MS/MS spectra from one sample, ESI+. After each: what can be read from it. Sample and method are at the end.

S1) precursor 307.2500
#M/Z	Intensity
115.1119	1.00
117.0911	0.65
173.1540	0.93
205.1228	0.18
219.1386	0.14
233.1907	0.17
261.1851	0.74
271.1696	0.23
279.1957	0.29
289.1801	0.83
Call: Ion C16H35O5+, likely [M+H]+ of C16H34O5; structure open. It comes off at 545 s.

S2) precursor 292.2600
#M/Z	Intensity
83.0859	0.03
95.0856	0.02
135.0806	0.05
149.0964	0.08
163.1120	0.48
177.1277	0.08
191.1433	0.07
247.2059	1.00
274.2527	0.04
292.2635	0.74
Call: Not annotated. It comes off at 551 s.

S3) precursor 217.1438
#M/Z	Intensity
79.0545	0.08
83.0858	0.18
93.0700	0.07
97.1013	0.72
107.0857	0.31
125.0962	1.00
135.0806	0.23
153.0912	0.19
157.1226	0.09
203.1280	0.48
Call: Likely Dimethyl azelate, COC(=O)CCCCCCCC(=O)OC (C11H20O4, [M+H]+). It comes off at 555 s.
Chance of each structure for C11H20O4 [M+H]+: Dimethyl azelate, COC(=O)CCCCCCCC(=O)OC 71%; 10-Methoxy-10-oxodecanoic acid, COC(=O)CCCCCCCCC(=O)O 4%; not listed 25%
Peaks: 203.1280 C10H19O4+ loss of CH2; 157.1226 C9H17O2+ loss of C2H4O2; 153.0912 C9H13O2+ loss of C2H8O2; 135.0806 C9H11O+ loss of C2H10O3; 125.0962 C8H13O+ loss of C3H8O3; 107.0857 C8H11+; 97.1013 C7H13+; 93.0700 C7H9+; 83.0858 C6H11+; 79.0545 C6H7+

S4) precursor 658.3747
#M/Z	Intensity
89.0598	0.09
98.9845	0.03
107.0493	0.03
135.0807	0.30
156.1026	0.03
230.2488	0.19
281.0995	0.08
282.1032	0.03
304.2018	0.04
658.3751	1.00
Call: Fragments with one fitting formula: 156.1026 C8H14NO2+, 135.0807 C9H11O+, 107.0493 C7H7O+, 89.0598 C4H9O2+. It comes off at 558 s.

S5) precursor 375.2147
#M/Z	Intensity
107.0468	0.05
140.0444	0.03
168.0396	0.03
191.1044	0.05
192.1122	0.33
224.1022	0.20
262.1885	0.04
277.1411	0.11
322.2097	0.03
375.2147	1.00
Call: Ion C20H32NaO5+, likely [M+Na]+ of C20H32O5; structure open. It comes off at 562 s.
Peaks: 375.2147 C20H32NaO5+ precursor; 277.1411 C14H22NaO4+ loss of C6H10O; 191.1044 C10H16NaO2+; 107.0468 C5H8NaO+

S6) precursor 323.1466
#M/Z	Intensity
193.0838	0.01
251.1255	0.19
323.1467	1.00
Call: Ion formula probably C15H24NaO6+. It comes off at 563 s.
Peaks: 323.1467 C15H24NaO6+ precursor; 251.1255 C12H20NaO4+ loss of C3H4O2

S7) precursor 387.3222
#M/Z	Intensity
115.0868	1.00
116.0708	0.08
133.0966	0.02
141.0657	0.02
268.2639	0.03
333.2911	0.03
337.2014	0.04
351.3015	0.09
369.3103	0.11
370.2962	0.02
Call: [M+H]+ of C21H42N2O4; a weak lead is 3-hydroxyhexadecanoyl ornithine, CCCCCCCCCCCCCC(O)CC(=O)NC(CCCN)C(=O)O or something close to it. It comes off at 565 s.
Chance of each structure for C21H42N2O4 [M+H]+: 3-hydroxyhexadecanoyl ornithine, CCCCCCCCCCCCCC(O)CC(=O)NC(CCCN)C(=O)O 62%; not listed 38%
Peaks: 369.3103 C21H41N2O3+ loss of H2O; 351.3015 C21H39N2O2+ loss of 2 H2O; 116.0708 C5H10NO2+; 115.0868 C5H11N2O+

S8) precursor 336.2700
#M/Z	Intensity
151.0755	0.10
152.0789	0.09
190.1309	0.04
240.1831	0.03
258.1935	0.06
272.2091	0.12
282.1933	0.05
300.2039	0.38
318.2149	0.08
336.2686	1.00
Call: No annotation. It comes off at 568 s.

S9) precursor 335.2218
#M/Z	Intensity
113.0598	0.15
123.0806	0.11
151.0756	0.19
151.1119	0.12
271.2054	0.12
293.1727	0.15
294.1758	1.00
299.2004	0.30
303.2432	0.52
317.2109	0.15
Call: Ion C20H31O4+, likely [M+H]+ of C20H30O4; structure open. It comes off at 571 s.

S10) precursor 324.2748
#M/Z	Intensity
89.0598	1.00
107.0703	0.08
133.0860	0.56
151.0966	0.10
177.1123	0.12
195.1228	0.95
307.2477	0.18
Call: Losses from the precursor: NH3 to 307.2477. Fragments with one fitting formula: 107.0703 C4H11O3+, 89.0598 C4H9O2+. It comes off at 572 s.

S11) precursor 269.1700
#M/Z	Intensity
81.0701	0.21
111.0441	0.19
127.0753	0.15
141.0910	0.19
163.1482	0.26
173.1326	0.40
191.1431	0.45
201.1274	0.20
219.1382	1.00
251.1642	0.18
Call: Fragments with one fitting formula: 163.1482 C12H19+, 81.0701 C6H9+. It comes off at 572 s.

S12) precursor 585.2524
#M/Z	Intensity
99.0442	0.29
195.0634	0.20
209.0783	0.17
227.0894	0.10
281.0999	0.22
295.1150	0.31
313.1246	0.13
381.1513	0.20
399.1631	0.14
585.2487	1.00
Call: Fragments with one fitting formula: 99.0442 C5H7O2+. It comes off at 578 s.

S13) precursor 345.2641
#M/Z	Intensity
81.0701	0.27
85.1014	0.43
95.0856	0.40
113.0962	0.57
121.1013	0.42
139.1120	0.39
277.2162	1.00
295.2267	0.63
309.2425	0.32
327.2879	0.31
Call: Tentatively the lipid FA 18:1;O3 methyl ester (C19H36O5, [M+H]+). It comes off at 578 s.
Peaks: 309.2425 C19H33O3+ loss of 2 H2O; 295.2267 C18H31O3+ loss of CH6O2; 277.2162 C18H29O2+ loss of CH8O3; 139.1120 C9H15O+; 121.1013 C9H13+; 113.0962 C7H13O+; 95.0856 C7H11+; 85.1014 C6H13+; 81.0701 C6H9+

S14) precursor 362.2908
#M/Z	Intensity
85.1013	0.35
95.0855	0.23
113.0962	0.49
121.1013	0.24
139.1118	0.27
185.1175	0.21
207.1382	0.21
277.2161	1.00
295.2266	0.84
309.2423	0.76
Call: Ranked ion formulas (unconfirmed): C19H40NO5+, score 0.83. Under C19H40NO5+: peaks explained: 309.2423 C19H33O3+, 295.2266 C18H31O3+, 277.2161 C18H29O2+, 185.1175 C10H17O3+, 139.1118 C9H15O+, 121.1013 C9H13+, 113.0962 C7H13O+, 95.0855 C7H11+, 85.1013 C6H13+. It comes off at 578 s.

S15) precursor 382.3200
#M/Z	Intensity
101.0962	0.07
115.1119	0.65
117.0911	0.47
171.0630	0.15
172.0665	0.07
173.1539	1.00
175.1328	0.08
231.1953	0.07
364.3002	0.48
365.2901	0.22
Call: Fragments with one fitting formula: 173.1539 C10H21O2+, 117.0911 C6H13O2+, 115.1119 C7H15O+, 101.0962 C6H13O+. It comes off at 582 s.

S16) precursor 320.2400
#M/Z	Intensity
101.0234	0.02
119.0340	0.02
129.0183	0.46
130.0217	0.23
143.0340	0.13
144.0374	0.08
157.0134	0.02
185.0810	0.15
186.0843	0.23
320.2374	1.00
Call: Fragments with one fitting formula: 101.0234 C4H5O3+. It comes off at 585 s.

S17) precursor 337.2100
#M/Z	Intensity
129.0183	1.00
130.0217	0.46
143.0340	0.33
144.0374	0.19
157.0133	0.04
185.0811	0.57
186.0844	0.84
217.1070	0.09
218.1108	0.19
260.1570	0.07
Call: Fragments with one fitting formula: 143.0340 C6H7O4+, 129.0183 C5H5O4+. It comes off at 585 s.

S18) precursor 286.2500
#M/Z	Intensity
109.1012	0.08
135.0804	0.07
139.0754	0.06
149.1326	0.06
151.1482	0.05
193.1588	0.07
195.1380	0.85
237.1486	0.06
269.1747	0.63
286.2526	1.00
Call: Fragments with one fitting formula: 151.1482 C11H19+, 149.1326 C11H17+, 109.1012 C8H13+. It comes off at 588 s.

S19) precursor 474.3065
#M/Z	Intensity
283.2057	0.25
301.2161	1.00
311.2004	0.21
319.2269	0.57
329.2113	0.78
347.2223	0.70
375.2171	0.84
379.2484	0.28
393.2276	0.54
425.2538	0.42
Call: Ion C24H44NO8+, likely [M+NH4]+ of C24H40O8; structure open. It comes off at 590 s.
Peaks: 425.2538 C23H37O7+ loss of CH7NO; 393.2276 C22H33O6+ loss of C2H11NO2; 379.2484 C22H35O5+ loss of C2H9NO3; 375.2171 C22H31O5+ loss of C2H13NO3; 347.2223 C21H31O4+; 329.2113 C21H29O3+; 311.2004 C21H27O2+

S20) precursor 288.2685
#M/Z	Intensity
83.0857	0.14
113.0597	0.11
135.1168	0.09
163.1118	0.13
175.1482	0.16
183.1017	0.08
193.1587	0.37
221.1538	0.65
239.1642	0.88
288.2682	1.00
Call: Fragments with one fitting formula: 135.1168 C10H15+, 83.0857 C6H11+. It comes off at 593 s.

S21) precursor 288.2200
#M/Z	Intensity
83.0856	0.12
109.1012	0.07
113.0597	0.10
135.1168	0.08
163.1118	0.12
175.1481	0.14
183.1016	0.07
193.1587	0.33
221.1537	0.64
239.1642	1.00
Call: Fragments with one fitting formula: 109.1012 C8H13+, 83.0856 C6H11+. It comes off at 594 s.

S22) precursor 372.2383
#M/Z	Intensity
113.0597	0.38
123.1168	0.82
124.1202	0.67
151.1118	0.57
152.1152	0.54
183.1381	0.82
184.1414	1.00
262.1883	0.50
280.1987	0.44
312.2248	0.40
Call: Ion formula probably C19H34NO6+. It comes off at 595 s.

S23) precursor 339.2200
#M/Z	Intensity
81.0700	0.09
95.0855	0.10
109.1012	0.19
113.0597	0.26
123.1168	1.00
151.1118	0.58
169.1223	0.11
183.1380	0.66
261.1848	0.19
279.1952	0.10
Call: Ranked ion formulas (unconfirmed): C16H35O5S+, score 0.09. Fragments with one fitting formula: 151.1118 C10H15O+, 123.1168 C9H15+, 113.0597 C6H9O2+, 109.1012 C8H13+, 95.0855 C7H11+, 81.0700 C6H9+. It comes off at 595 s.

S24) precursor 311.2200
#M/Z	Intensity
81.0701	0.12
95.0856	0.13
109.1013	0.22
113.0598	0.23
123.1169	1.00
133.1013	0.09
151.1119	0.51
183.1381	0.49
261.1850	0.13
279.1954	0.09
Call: Ranked ion formulas (unconfirmed): C16H32NaO4+, score 0.09. Fragments with one fitting formula: 151.1119 C10H15O+, 133.1013 C10H13+, 123.1169 C9H15+, 113.0598 C6H9O2+, 109.1013 C8H13+, 95.0856 C7H11+, 81.0701 C6H9+. It comes off at 596 s.

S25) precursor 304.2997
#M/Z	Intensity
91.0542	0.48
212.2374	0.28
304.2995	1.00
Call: Benzododecinium, CCCCCCCCCCCC[N+](C)(C)Cc1ccccc1 or a close isomer (C21H38N, [M]+). It comes off at 598 s.
Chance of each structure for C21H38N [M]+: Benzododecinium, CCCCCCCCCCCC[N+](C)(C)Cc1ccccc1 97%; not listed 3%
Peaks: 304.2995 C21H38N+ precursor; 212.2374 C14H30N+ loss of C7H8; 91.0542 C7H7+

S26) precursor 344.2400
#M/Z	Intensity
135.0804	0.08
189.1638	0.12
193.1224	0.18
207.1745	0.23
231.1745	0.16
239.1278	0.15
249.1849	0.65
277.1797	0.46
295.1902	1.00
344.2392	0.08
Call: Fragments with one fitting formula: 135.0804 C9H11O+. It comes off at 598 s.

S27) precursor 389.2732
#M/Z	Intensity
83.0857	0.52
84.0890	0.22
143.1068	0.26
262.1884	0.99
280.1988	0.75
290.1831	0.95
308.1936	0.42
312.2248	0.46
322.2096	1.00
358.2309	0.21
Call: Losses from the precursor: CH5N to 358.2309. Fragments with one fitting formula: 143.1068 C8H15O2+, 83.0857 C6H11+. It comes off at 603 s.

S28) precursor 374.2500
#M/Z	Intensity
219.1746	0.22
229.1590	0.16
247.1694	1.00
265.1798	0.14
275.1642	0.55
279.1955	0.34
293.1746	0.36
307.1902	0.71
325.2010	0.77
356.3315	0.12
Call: No annotation. It comes off at 603 s.

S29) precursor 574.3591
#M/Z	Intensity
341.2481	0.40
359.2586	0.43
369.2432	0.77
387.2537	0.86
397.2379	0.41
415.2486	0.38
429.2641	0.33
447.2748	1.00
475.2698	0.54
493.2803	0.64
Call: Ion formula probably C29H52NO10+. Some main peaks are unassigned, so the spectrum may be mixed. It comes off at 604 s.

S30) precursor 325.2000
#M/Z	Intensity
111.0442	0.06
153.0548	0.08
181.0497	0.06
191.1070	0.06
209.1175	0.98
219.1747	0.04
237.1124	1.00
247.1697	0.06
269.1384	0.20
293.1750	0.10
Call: Ion C18H29O5+, likely [M+H]+ of C18H28O5; structure open. It comes off at 606 s.
Peaks: 293.1750 C17H25O4+ loss of CH4O; 269.1384 C14H21O5+ loss of C4H8; 247.1697 C16H23O2+ loss of C2H6O3; 237.1124 C13H17O4+ loss of C5H12O; 209.1175 C12H17O3+; 191.1070 C12H15O2+; 181.0497 C9H9O4+; 153.0548 C8H9O3+; 111.0442 C6H7O2+

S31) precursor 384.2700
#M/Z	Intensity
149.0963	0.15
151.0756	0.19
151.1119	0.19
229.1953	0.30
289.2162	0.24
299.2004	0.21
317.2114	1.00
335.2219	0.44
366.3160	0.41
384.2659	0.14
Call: Fragments with one fitting formula: 151.1119 C10H15O+, 149.0963 C10H13O+. It comes off at 616 s.

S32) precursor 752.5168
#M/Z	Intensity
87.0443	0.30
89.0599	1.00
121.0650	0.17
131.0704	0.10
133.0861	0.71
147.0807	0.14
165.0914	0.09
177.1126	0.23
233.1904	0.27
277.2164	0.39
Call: Tentatively CC(C)(C)CC(C)(C)c1ccc(OCCOCCOCCOCCOCCOCCOCCOCCOCCOCCOCCOCCO)cc1 (C38H70O13, [M+NH4]+). It comes off at 619 s.
Chance of each structure for C38H70O13 [M+NH4]+: CC(C)(C)CC(C)(C)c1ccc(OCCOCCOCCOCCOCCOCCOCCOCCOCCOCCOCCOCCO)cc1 59%; CCCCCCCCc1ccc(OCCOCCOCCOCCOCCOCCOCCOCCOCCOCCOCCOCCO)cc1 8%; not listed 33%
Peaks: 277.2164 C18H29O2+; 233.1904 C16H25O+; 177.1126 C8H17O4+; 165.0914 C10H13O2+; 147.0807 C10H11O+; 133.0861 C6H13O3+; 131.0704 C6H11O3+; 121.0650 C8H9O+; 89.0599 C4H9O2+; 87.0443 C4H7O2+

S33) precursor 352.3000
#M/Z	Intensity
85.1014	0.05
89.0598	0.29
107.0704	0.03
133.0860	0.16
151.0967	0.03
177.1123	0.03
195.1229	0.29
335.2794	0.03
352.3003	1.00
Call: Ion formula probably C25H38N+. May be an in-source fragment. It comes off at 620 s.

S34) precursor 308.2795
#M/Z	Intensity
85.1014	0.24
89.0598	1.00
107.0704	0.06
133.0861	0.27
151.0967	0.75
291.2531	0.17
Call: [M+NH4]+ of C16H34O4; a weak lead is 2-[2-(2-decoxyethoxy)ethoxy]ethanol, CCCCCCCCCCOCCOCCOCCO or something close to it. It comes off at 621 s.
Chance of each structure for C16H34O4 [M+NH4]+: 2-[2-(2-decoxyethoxy)ethoxy]ethanol, CCCCCCCCCCOCCOCCOCCO 56%; 2-[2-[2-(8-methylnonoxy)ethoxy]ethoxy]ethanol, CC(C)CCCCCCCOCCOCCOCCO 11%; not listed 33%
Peaks: 291.2531 C16H35O4+ loss of NH3; 151.0967 C6H15O4+; 107.0704 C4H11O3+; 85.1014 C6H13+

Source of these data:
Source given for the study: environmental samples
Instrument: Q Exactive
Study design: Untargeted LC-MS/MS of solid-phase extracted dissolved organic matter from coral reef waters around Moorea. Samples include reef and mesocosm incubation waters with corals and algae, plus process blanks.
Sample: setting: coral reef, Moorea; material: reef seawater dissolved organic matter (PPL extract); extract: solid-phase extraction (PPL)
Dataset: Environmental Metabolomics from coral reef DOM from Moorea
